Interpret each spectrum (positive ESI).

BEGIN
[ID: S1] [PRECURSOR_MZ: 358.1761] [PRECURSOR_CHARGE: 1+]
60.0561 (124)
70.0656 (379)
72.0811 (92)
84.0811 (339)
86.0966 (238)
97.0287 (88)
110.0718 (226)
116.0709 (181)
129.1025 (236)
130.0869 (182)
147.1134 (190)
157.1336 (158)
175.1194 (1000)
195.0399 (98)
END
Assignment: Small ions: 147.1134 C6H15N2O2+, 130.0869 C6H12NO2+, 129.1025 C6H13N2O+, 116.0709 C5H10NO2+, 97.0287 C5H5O2+, 86.0966 C5H12N+, 84.0811 C5H10N+, 72.0811 C4H10N+, 70.0656 C4H8N+. No formula scored well. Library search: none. tR 0.3 min.

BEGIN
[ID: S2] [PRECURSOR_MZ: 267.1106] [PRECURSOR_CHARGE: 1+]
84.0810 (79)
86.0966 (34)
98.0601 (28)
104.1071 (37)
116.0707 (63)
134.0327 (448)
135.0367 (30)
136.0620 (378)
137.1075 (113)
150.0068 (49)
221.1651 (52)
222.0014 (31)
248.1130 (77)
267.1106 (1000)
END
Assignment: Small ions: 137.1075 C8H13N2+, 136.0620 C5H6N5+, 116.0707 C5H10NO2+, 104.1071 C5H14NO+, 98.0601 C5H8NO+, 86.0966 C5H12N+, 84.0810 C5H10N+. No formula scored well. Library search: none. tR 0.3 min.

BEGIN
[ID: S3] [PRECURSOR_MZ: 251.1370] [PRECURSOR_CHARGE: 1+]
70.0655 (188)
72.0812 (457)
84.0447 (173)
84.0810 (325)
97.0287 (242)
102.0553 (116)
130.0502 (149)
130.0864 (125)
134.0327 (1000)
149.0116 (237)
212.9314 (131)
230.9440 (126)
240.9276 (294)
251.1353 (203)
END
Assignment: Tentative composition C11H20N2NaO3+. This ion alone may not settle the call. tR 0.3 min.

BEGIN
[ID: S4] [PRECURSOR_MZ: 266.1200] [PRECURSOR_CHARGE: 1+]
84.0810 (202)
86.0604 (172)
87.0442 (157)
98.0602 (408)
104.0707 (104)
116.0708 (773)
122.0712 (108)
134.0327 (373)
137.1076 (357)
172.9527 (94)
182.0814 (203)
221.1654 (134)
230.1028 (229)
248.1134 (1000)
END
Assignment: Small ions: 116.0708 C5H10NO2+, 104.0707 C4H10NO2+, 98.0602 C5H8NO+, 87.0442 C4H7O2+, 86.0604 C4H8NO+, 84.0810 C5H10N+. No formula scored well. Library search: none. tR 0.3 min.

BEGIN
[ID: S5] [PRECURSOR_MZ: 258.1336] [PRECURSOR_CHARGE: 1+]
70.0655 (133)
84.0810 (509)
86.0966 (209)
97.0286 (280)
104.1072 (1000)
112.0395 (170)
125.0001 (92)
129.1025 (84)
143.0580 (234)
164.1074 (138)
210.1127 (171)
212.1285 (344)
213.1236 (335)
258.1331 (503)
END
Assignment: Tentative composition C12H20NO5+. This spectrum alone may not be enough to confirm it. Confidence 0.69. tR 0.4 min.
Peaks:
- m/z 258.1331 precursor
- m/z 212.1285 C11H18NO3+
- m/z 210.1127 C11H16NO3+
- m/z 164.1074 C10H14NO+
- m/z 112.0395 C5H6NO2+
- m/z 104.1072 C5H14NO+
- m/z 97.0286 C5H5O2+
- m/z 86.0966 C5H12N+
- m/z 84.0810 C5H10N+
- m/z 70.0655 C4H8N+

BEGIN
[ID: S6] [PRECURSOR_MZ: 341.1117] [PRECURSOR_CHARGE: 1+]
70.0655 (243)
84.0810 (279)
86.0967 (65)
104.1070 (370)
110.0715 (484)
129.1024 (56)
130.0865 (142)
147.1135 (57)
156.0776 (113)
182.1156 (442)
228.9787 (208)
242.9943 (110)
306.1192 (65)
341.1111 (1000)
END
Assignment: Small ions: 130.0865 C6H12NO2+, 129.1024 C6H13N2O+, 110.0715 C5H8N3+, 104.1070 C5H14NO+, 86.0967 C5H12N+, 84.0810 C5H10N+, 70.0655 C4H8N+. No formula scored well. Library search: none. tR 0.3 min.

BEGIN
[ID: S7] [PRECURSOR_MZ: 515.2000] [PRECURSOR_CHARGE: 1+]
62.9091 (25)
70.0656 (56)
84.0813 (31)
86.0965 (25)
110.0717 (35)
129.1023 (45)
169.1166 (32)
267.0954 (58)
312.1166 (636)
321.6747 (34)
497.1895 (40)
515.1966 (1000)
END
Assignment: Small ions: 129.1023 C6H13N2O+, 70.0656 C4H8N+. Tentative formulas, best first: C22H27N8O7+ (87% of fragment height). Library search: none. tR 0.4 min.

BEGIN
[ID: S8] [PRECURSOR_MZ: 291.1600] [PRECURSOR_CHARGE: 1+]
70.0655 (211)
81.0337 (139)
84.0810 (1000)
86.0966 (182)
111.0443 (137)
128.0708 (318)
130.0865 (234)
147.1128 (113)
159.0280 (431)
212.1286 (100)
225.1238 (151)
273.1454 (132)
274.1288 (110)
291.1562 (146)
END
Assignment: Small ions: 147.1128 C6H15N2O2+, 130.0865 C6H12NO2+, 128.0708 C6H10NO2+, 111.0443 C6H7O2+, 86.0966 C5H12N+, 84.0810 C5H10N+, 81.0337 C5H5O+, 70.0655 C4H8N+. No formula scored well. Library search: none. tR 0.2 min.

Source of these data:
Source: Mus musculus
Acquired on: Q Exactive
Preparation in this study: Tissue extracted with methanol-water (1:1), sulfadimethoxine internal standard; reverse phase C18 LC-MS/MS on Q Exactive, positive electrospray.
Sample: method: reverse phase C18, positive ESI, Q Exactive; extract: methanol-water (1:1)
Title: ABX 3D Mouse Plates 1-16
